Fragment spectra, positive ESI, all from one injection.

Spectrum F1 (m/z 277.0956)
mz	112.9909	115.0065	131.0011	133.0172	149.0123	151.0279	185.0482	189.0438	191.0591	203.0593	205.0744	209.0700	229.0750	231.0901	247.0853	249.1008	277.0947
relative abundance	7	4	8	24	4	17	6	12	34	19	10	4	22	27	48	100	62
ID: Reads as calcium adduct ion (CaC10H21O6+). Retention 208 s.

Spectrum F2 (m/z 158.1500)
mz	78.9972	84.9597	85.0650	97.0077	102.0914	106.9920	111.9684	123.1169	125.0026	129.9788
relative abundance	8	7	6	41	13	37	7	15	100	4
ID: No annotation. Retention 51 s.

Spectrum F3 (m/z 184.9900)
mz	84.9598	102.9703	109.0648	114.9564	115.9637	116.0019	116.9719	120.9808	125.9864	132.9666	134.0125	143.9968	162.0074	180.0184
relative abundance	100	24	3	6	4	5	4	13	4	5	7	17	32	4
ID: Reads as inorganic or metal-containing ion. Retention 232 s.

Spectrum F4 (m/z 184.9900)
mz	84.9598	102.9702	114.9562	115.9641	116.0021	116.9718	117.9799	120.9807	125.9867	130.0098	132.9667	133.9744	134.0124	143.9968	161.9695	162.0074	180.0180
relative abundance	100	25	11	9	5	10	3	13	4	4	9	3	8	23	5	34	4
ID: Reads as inorganic or metal-containing ion. Retention 197 s.

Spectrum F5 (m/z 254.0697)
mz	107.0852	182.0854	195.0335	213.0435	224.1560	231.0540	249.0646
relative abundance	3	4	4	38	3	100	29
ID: Reads as metal adduct ion. Retention 263 s.

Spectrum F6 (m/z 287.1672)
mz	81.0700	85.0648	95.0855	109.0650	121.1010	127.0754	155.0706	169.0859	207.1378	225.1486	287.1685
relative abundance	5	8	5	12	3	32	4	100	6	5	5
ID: Candidate ion formulas, none certain: C15H27O3S+ (score 0.75, explains 85%). Under C15H27O3S+: fragment formulas: 225.1486 C13H21O3+, 207.1378 C13H19O2+, 169.0859 C9H13O3+, 127.0754 C7H11O2+, 109.0650 C7H9O+, 95.0855 C7H11+, 85.0648 C5H9O+, 81.0700 C6H9+. Retention 250 s.

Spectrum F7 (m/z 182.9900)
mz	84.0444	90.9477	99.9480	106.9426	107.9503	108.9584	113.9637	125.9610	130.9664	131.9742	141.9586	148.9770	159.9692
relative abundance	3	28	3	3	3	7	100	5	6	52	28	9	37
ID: Reads as inorganic or metal-containing ion. Retention 148 s.

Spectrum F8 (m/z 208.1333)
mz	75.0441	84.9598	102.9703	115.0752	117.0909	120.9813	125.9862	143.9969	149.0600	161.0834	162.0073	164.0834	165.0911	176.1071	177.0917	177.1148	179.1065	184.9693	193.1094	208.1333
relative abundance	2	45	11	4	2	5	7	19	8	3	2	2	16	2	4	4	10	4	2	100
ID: The ion is C12H18NO2+. Retention 185 s.

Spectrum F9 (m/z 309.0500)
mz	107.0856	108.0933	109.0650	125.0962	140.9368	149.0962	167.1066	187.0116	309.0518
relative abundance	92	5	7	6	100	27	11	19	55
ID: By mass alone: 107.0856 C8H11+. Retention 208 s.

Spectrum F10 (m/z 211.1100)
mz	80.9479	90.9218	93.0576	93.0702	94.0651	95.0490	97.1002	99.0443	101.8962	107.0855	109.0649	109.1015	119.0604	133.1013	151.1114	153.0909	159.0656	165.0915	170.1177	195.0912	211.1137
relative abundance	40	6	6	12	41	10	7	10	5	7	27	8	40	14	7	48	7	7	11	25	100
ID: By mass alone: 165.0915 C10H13O2+, 133.1013 C10H13+, 109.1015 C8H13+, 109.0649 C7H9O+, 107.0855 C8H11+, 95.0490 C6H7O+, 93.0702 C7H9+. Retention 244 s.

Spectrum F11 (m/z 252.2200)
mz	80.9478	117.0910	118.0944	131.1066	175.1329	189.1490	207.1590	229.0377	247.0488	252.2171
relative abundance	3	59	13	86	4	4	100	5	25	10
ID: Unassigned. Retention 268 s.

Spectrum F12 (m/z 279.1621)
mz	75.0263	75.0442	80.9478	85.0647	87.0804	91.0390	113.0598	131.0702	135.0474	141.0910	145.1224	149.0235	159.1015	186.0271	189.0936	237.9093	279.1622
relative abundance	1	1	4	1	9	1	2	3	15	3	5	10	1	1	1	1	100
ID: Candidate ion formulas, none certain: C13H27O4S+ (score 0.77, explains 86%). Top candidate: [M+H]+ of C13H26O4S. Under C13H27O4S+: fragment formulas: 189.0936 C9H17O2S+, 159.1015 C8H15O3+, 145.1224 C8H17O2+, 141.0910 C8H13O2+, 135.0474 C5H11O2S+, 131.0702 C6H11O3+, 113.0598 C6H9O2+, 91.0390 C3H7O3+, 87.0804 C5H11O+, 85.0647 C5H9O+, 75.0442 C3H7O2+, 75.0263 C3H7S+. Retention 220 s.

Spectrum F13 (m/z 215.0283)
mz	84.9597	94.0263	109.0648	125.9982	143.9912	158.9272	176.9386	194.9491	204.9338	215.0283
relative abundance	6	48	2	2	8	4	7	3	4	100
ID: Tentatively (3-amino-3-oxopropyl) N,N-dimethylcarbamodithioate, CN(C)C(=S)SCCC(N)=O (C6H12N2OS2, [M+Na]+). This ion alone may not settle the call. Retention 233 s.
Peaks:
m/z 215.0283 precursor
m/z 143.9912 C3H7NNaS2+ (loss of C3H5NO)
m/z 125.9982 C3H5NNaOS+ (loss of C3H7NS)
m/z 94.0263 C3H5NNaO+

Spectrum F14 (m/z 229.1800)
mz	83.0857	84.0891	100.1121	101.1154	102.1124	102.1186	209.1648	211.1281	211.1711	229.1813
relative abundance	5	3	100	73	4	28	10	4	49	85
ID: Best ion formula, uncertain: C13H25O3+. Possibly formed in the source. Much of the strong signal is not assigned to this ion. Retention 172 s.

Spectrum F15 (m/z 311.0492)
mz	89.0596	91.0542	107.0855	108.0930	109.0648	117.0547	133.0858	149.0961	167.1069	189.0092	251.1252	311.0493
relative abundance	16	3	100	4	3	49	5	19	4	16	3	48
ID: Candidate ion formulas, none certain: C11H16N2NaO3S2+ (score 0.18, explains 84%). By mass alone: 117.0547 C5H9O3+, 107.0855 C8H11+, 89.0596 C4H9O2+. Often a marker: 89.0596 (polyethylene glycol unit); isomers are possible. Retention 223 s.

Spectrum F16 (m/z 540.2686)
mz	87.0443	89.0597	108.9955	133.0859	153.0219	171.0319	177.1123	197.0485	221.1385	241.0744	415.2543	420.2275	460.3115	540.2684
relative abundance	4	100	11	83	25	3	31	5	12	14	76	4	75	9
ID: Mass differences fit SO3 to 460.3115. By mass alone: 133.0859 C6H13O3+, 89.0597 C4H9O2+. Often a marker: 133.0859 (polyethylene glycol unit), 89.0597 (polyethylene glycol unit); isomers are possible. Retention 209 s.

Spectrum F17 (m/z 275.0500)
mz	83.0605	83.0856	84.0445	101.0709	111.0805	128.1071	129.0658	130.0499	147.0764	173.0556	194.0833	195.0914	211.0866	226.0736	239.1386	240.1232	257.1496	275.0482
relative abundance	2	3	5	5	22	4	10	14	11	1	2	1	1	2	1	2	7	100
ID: The ion is C13H11N2O3S+. Retention 178 s.

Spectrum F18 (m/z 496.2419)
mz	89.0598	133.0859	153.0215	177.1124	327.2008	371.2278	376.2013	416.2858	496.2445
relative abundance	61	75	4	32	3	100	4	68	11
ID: Mass differences fit SO3 to 416.2858. By mass alone: 133.0859 C6H13O3+, 89.0598 C4H9O2+. Often a marker: 133.0859 (polyethylene glycol unit), 89.0598 (polyethylene glycol unit); isomers are possible. Retention 193 s.

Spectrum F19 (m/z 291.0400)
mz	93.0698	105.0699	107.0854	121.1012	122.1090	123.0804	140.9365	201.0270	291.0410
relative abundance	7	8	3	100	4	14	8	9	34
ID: By mass alone: 105.0699 C8H9+, 93.0698 C7H9+. Retention 260 s.

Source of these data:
Source given for the study: environmental samples
Mass spectrometer: Q Exactive
Preparation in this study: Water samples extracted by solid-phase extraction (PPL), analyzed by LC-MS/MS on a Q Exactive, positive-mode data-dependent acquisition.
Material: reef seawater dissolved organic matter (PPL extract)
Setting: coral reef, Moorea
Extract: solid-phase extraction (PPL)
Study: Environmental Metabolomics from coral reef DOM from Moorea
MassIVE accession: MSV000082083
